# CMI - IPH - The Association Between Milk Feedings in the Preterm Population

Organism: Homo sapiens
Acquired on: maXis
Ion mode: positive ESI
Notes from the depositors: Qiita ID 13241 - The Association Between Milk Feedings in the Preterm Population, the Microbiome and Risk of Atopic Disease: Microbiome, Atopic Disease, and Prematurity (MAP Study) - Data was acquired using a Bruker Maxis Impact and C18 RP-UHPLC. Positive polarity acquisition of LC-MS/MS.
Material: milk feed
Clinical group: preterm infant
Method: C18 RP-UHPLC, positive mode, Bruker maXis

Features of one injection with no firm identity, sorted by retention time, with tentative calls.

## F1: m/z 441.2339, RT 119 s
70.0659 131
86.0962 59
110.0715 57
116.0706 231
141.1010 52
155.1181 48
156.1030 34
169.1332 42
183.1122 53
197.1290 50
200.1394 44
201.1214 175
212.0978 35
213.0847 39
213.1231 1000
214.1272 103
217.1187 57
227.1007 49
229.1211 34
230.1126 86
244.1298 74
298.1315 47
Ion C20H33N4O7+, likely [M+H]+ of C20H32N4O7; structure open.
Assigned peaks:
  70.0659 = C4H8N+
  86.0962 = C5H12N+
  110.0715 = C5H8N3+
  116.0706 = C5H10NO2+
  155.1181 = C8H15N2O+
  169.1332 = C9H17N2O+
  183.1122 = C9H15N2O2+
  197.1290 = C10H17N2O2+
  200.1394 = C9H18N3O2+
  213.1231 = C10H17N2O3+
  217.1187 = C9H17N2O4+
  230.1126 = C9H16N3O4+
  244.1298 = C10H18N3O4+

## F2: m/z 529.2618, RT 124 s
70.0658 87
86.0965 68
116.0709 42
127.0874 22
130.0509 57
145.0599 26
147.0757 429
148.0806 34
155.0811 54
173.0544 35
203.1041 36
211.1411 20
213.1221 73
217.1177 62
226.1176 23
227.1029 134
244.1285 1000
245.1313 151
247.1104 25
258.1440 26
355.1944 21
Best ion formula, uncertain: C22H37N6O9+. This spectrum alone may not be enough to confirm it.
Assigned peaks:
  70.0658 = C4H8N+
  86.0965 = C5H12N+
  116.0709 = C5H10NO2+
  147.0757 = C5H11N2O3+
  155.0811 = C7H11N2O2+
  217.1177 = C9H17N2O4+
  244.1285 = C10H18N3O4+

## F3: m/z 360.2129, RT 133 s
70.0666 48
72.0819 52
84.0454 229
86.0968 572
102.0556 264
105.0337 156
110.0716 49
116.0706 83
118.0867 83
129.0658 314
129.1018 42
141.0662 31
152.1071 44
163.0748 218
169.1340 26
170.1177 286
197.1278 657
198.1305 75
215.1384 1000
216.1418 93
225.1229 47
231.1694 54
Tentatively Glu-Ile-Val, CCC(C)C(NC(=O)C(N)CCC(=O)O)C(=O)NC(C(=O)O)C(C)C or a related isomer (C16H29N3O6, [M+H]+). Class: Polypeptides.
Assigned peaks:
  86.0968 = C5H12N+
  102.0556 = C4H8NO2+
  105.0337 = C7H5O+
  110.0716 = C5H8N3+
  116.0706 = C5H10NO2+
  118.0867 = C5H12NO2+
  129.0658 = C5H9N2O2+
  129.1018 = C6H13N2O+
  152.1071 = C9H14NO+
  163.0748 = C10H11O2+
  170.1177 = C9H16NO2+
  197.1278 = C10H17N2O2+
  215.1384 = C10H19N2O3+
  225.1229 = C11H17N2O3+
  231.1694 = C11H23N2O3+
Candidates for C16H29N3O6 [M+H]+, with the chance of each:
  Glu-Ile-Val, CCC(C)C(NC(=O)C(N)CCC(=O)O)C(=O)NC(C(=O)O)C(C)C (0.34)
  Glu-Leu-Val, CC(C)CC(NC(=O)C(N)CCC(=O)O)C(=O)NC(C(=O)O)C(C)C (0.09)
  none of these (0.57)
